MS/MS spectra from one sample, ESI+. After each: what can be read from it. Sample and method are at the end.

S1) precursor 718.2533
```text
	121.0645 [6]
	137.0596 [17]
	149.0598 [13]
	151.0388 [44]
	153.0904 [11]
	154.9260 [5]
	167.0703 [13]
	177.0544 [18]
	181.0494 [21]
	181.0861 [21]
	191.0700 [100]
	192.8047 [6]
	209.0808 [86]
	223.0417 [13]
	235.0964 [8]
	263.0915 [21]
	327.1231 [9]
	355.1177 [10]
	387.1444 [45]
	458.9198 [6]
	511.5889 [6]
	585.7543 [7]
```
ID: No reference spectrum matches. Ranked ion formulas (unconfirmed): C31H44NO18+, score 0.33; C29H45NNaO18+, score 0.09. Observed at 302 s.

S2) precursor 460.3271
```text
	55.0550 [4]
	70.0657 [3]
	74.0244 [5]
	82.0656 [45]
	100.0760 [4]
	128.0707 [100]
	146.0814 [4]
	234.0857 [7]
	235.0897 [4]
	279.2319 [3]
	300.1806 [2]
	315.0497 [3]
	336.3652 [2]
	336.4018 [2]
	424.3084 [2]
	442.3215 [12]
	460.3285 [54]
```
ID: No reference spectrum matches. Ranked ion formulas (unconfirmed): C24H46NO7+, score 0.68. If C24H46NO7+: fragment formulas: 146.0814 C6H12NO3+, 128.0707 C6H10NO2+, 100.0760 C5H10NO+, 82.0656 C5H8N+, 74.0244 C2H4NO2+. Observed at 319 s.

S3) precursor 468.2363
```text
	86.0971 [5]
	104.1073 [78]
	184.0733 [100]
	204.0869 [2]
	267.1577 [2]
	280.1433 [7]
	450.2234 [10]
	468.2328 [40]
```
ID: A weak lead: LPC 12:2;O2, C20H38NO9P, [M+H]+. Observed at 307 s.
Peak assignments: 468.2328 = precursor | 184.0733 = C5H15NO4P+ | 104.1073 = C5H14NO+ | 86.0971 = C5H12N+

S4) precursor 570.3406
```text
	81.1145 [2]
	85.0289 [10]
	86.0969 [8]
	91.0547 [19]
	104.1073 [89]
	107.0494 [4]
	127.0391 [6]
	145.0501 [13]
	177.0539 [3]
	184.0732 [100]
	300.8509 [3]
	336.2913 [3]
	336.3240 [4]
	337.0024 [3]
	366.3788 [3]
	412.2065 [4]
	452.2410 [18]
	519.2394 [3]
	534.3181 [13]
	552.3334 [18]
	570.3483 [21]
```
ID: A weak lead: LPC 18:1;O3, C26H52NO10P, [M+H]+. Observed at 311 s.
Peak assignments: 570.3483 = precursor | 552.3334 = C26H51NO9P+ | 534.3181 = C26H49NO8P+ | 452.2410 = C20H39NO8P+ | 184.0732 = C5H15NO4P+ | 145.0501 = C6H9O4+ | 127.0391 = C6H7O3+ | 104.1073 = C5H14NO+ | 91.0547 = C7H7+ | 86.0969 = C5H12N+ | 85.0289 = C4H5O2+

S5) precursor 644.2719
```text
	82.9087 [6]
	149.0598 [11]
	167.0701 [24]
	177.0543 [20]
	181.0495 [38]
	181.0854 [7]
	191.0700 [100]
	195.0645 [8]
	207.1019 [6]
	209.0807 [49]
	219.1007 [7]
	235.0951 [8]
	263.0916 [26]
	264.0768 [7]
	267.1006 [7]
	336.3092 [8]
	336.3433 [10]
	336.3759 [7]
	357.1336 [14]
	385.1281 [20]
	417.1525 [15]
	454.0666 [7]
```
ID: C33H42NO12+; most likely C33H38O12 as [M+NH4]+. No structure assigned. Observed at 297 s.
Peak assignments: 385.1281 = C21H21O7+ | 357.1336 = C20H21O6+ | 263.0916 = C14H15O5+ | 209.0807 = C11H13O4+ | 207.1019 = C12H15O3+ | 191.0700 = C11H11O3+ | 181.0854 = C10H13O3+ | 181.0495 = C9H9O4+ | 177.0543 = C10H9O3+ | 167.0701 = C9H11O3+ | 149.0598 = C9H9O2+

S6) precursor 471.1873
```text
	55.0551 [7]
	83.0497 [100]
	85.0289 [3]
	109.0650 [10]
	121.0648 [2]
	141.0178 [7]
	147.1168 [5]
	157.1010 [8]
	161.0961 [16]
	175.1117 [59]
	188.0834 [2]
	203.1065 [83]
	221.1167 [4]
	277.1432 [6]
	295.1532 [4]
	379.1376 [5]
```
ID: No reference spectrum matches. Ranked ion formulas (unconfirmed): C23H27N4O7+, score 0.14. Small ions: 157.1010 C12H13+, 109.0650 C7H9O+, 83.0497 C5H7O+, 55.0551 C4H7+. Observed at 338 s.

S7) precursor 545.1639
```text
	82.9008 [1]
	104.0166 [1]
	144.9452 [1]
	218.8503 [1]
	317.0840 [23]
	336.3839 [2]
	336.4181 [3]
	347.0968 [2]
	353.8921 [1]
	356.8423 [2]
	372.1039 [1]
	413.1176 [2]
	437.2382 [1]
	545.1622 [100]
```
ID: C25H30NaO12+; most likely C25H30O12 as [M+Na]+. No structure assigned. A better scan would help confirm this. Observed at 320 s.
Peak assignments: 545.1622 = precursor | 317.0840 = C11H18NaO9+

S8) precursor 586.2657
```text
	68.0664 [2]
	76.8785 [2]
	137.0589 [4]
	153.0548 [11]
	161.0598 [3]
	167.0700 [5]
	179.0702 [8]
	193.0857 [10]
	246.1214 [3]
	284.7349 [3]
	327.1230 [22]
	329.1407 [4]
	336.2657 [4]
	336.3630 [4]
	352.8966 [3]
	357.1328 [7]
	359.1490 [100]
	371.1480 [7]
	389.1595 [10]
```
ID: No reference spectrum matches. Ranked ion formulas (unconfirmed): C31H40NO10+, score 0.51. If C31H40NO10+: fragments: 389.1595 C21H25O7+, 371.1480 C21H23O6+, 359.1490 C20H23O6+, 357.1328 C20H21O6+, 327.1230 C19H19O5+, 193.0857 C11H13O3+, 179.0702 C10H11O3+, 167.0700 C9H11O3+, 153.0548 C8H9O3+. Observed at 283 s.

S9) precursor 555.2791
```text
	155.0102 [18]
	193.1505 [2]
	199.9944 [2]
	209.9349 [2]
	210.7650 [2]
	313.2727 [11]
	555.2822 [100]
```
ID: Ion formula probably C26H44NaO11+. A better scan would help confirm this. Observed at 343 s.

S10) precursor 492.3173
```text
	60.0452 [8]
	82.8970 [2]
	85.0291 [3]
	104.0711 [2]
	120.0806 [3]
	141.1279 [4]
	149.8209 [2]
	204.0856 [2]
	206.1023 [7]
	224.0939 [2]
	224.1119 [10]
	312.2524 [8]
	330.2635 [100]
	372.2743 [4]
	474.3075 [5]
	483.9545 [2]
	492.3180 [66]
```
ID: Ion formula probably C24H46NO9+. Class: Fatty Acyls. Observed at 345 s.
Peak assignments: 492.3180 = precursor | 474.3075 = C24H44NO8+ | 372.2743 = C20H38NO5+ | 330.2635 = C18H36NO4+ | 206.1023 = C8H16NO5+ | 60.0452 = C2H6NO+

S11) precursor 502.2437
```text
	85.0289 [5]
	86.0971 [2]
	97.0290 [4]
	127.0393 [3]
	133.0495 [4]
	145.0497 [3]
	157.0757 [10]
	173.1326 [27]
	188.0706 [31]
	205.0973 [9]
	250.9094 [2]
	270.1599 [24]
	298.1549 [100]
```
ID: Ion formula C27H36NO8+; adduct and structure open. A better scan would help confirm this. Observed at 327 s.

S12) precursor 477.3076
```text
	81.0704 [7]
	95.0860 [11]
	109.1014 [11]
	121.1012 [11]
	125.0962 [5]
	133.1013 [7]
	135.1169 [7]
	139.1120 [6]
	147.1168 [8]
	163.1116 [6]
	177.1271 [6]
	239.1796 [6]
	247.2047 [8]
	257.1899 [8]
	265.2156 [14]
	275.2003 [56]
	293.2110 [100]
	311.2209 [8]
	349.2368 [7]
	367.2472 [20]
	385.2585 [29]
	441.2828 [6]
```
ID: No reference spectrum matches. Ranked ion formulas (unconfirmed): C25H41N4O5+, score 0.11. Small ions: 147.1168 C11H15+, 135.1169 C10H15+, 133.1013 C10H13+, 121.1012 C9H13+, 109.1014 C8H13+, 95.0860 C7H11+, 81.0704 C6H9+. Observed at 327 s.

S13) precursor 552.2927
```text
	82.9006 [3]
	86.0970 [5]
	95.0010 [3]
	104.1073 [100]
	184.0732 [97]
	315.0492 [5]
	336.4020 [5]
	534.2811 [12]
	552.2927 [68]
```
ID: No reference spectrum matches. Ranked ion formulas (unconfirmed): C23H48NNaO10P+, score 0.15. Small ions: 104.1073 C5H14NO+. Often a marker: 104.1073 (choline); isomers are possible. Observed at 339 s.

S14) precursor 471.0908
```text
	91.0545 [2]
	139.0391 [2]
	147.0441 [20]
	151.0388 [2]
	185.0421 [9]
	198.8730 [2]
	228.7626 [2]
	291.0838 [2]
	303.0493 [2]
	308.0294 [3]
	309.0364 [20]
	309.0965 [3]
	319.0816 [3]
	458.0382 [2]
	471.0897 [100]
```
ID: [M+Na]+ of C21H20O11; a weak lead is Kaempferol-3-O-glucoside, O=c1c(OC2OC(CO)C(O)C(O)C2O)c(-c2ccc(O)cc2)oc2cc(O)cc(O)c12 or something close to it. Class: Flavonoids. Observed at 289 s.
Candidates for C21H20O11 [M+Na]+, with the chance of each: 0.69 Kaempferol-3-O-glucoside, O=c1c(OC2OC(CO)C(O)C(O)C2O)c(-c2ccc(O)cc2)oc2cc(O)cc(O)c12 | 0.31 not listed
Peak assignments: 471.0897 = precursor | 319.0816 = C16H15O7+ | 309.0364 = C15H10NaO6+ | 308.0294 = C15H9NaO6+• | 291.0838 = C13H16NaO6+ | 185.0421 = C6H10NaO5+ | 151.0388 = C8H7O3+ | 147.0441 = C9H7O2+ | 139.0391 = C7H7O3+ | 91.0545 = C7H7+

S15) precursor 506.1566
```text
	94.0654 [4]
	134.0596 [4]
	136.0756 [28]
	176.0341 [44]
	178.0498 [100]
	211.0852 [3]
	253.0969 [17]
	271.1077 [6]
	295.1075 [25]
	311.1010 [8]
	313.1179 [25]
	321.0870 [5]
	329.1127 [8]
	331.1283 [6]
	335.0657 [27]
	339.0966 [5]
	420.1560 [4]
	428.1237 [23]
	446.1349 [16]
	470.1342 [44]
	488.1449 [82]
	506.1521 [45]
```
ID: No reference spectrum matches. Ranked ion formulas (unconfirmed): C26H24N3O8+, score 0.18. Neutral losses: C2H4O2 to 446.1349. Observed at 284 s.

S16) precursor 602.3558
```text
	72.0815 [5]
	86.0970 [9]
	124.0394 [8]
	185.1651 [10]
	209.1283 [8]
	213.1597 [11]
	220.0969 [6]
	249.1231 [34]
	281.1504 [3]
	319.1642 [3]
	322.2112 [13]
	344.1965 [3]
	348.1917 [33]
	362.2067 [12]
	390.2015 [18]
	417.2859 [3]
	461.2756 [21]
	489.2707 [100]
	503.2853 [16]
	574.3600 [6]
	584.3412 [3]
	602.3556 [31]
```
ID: C31H48N5O7+; most likely C31H47N5O7 as [M+H]+. No structure assigned. Class: Carboxylic acids and derivatives. Observed at 298 s.
Peak assignments: 602.3556 = precursor | 574.3600 = C30H48N5O6+ | 503.2853 = C26H39N4O6+ | 489.2707 = C25H37N4O6+ | 461.2756 = C24H37N4O5+ | 362.2067 = C19H28N3O4+ | 348.1917 = C18H26N3O4+ | 249.1231 = C13H17N2O3+ | 220.0969 = C12H14NO3+ | 213.1597 = C11H21N2O2+ | 209.1283 = C11H17N2O2+ | 185.1651 = C10H21N2O+ | 124.0394 = C6H6NO2+ | 86.0970 = C5H12N+ | 72.0815 = C4H10N+

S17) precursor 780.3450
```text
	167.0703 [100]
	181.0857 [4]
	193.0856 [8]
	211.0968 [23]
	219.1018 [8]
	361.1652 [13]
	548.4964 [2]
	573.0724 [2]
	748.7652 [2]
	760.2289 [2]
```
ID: C38H54NO16+; most likely C38H50O16 as [M+NH4]+. No structure assigned. Observed at 307 s.
Peak assignments: 361.1652 = C20H25O6+ | 219.1018 = C13H15O3+ | 211.0968 = C11H15O4+ | 193.0856 = C11H13O3+ | 167.0703 = C9H11O3+

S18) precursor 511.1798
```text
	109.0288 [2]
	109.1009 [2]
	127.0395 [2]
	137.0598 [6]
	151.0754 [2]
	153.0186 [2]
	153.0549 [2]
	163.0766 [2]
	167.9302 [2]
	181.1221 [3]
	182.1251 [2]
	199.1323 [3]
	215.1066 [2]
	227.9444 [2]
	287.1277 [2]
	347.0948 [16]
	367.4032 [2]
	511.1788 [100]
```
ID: C22H32NaO12+; most likely C22H32O12 as [M+Na]+. No structure assigned. A better scan would help confirm this. Observed at 302 s.
Peak assignments: 511.1788 = precursor | 347.0948 = C12H20NaO10+ | 215.1066 = C14H15O2+ | 181.1221 = C11H17O2+ | 163.0766 = C10H11O2+ | 153.0549 = C8H9O3+ | 153.0186 = C7H5O4+ | 151.0754 = C9H11O2+ | 137.0598 = C8H9O2+ | 127.0395 = C6H7O3+ | 109.1009 = C8H13+ | 109.0288 = C6H5O2+

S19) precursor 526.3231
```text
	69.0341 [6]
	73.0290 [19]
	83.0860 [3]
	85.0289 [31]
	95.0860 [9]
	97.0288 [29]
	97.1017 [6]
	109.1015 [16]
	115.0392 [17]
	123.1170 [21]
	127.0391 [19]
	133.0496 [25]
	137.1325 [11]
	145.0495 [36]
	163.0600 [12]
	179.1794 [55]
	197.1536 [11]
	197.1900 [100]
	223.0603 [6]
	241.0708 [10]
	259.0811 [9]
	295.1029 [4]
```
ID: [M+NH4]+ of C24H44O11; a weak lead is CC(O)CCC1C(C)CC(OC2OC(COC3OCC(O)(CO)C3O)C(O)C(O)C2O)CC1(C)C or something close to it. Observed at 286 s.
Peak assignments: 295.1029 = C11H19O9+ | 259.0811 = C11H15O7+ | 241.0708 = C11H13O6+ | 223.0603 = C11H11O5+ | 197.1900 = C13H25O+ | 197.1536 = C12H21O2+ | 179.1794 = C13H23+ | 163.0600 = C6H11O5+ | 145.0495 = C6H9O4+ | 137.1325 = C10H17+ | 133.0496 = C5H9O4+ | 127.0391 = C6H7O3+ | 123.1170 = C9H15+ | 115.0392 = C5H7O3+ | 109.1015 = C8H13+ | 97.1017 = C7H13+ | 97.0288 = C5H5O2+ | 95.0860 = C7H11+ | 85.0289 = C4H5O2+ | 73.0290 = C3H5O2+ | 69.0341 = C4H5O+

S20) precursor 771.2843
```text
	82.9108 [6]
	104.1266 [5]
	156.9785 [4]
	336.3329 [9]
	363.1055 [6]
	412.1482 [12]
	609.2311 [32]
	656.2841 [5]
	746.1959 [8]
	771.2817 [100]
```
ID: C37H48NaO16+; most likely C37H48O16 as [M+Na]+. No structure assigned. A better scan would help confirm this. Observed at 285 s.
Peak assignments: 771.2817 = precursor | 609.2311 = C31H38NaO11+ | 412.1482 = C30H20O2+• | 363.1055 = C16H20NaO8+

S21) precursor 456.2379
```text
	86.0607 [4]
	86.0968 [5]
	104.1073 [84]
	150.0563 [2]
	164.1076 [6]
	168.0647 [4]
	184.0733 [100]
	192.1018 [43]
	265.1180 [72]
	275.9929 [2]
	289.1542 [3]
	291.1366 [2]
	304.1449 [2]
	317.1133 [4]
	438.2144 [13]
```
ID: A weak lead: LPC 11:1;O2, C19H38NO9P, [M+H]+. A better scan would help confirm this. Observed at 293 s.
Peak assignments: 192.1018 = C11H14NO2+ | 184.0733 = C5H15NO4P+ | 164.1076 = C10H14NO+ | 104.1073 = C5H14NO+ | 86.0968 = C5H12N+

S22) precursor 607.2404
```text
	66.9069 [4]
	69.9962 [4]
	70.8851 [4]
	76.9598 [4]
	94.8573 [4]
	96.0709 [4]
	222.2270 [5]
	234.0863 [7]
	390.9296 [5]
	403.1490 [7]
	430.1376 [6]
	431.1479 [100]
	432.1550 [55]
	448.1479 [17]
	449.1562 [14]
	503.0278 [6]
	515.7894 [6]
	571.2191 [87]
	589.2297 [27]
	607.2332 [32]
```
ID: Ion formula probably C30H39O13+. A better scan would help confirm this. Much of the strong signal is not assigned to this ion. Observed at 298 s.

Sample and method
Organism or sample type: Pithecellobium unguis-cati
Acquired on: Orbitrap Fusion
Study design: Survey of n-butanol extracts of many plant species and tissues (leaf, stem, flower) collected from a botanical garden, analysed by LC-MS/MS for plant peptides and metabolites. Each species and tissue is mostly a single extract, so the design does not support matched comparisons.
Setting: botanical garden, adult live plants
Project: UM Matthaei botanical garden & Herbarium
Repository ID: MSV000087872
